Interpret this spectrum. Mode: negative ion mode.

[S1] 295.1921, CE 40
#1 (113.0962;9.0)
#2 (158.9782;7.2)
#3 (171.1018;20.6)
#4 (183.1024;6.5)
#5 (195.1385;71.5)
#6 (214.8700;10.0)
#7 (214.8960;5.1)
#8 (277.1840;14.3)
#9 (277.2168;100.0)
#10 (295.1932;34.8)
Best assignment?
Unknown. The spectrum may be mixed. It comes off at 7.9 min.

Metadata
Source: Triticum aestivum
Mass spectrometer: Thermo Q Exactive HF-X Orbitrap
Study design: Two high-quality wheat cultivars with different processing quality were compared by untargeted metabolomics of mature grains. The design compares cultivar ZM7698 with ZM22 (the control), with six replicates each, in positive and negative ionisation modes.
Sample: material: grain; extract: 80% methanol; strain: Zhengmai 7698; method: negative polarity, C18; cultivar: ZM7698
Dataset: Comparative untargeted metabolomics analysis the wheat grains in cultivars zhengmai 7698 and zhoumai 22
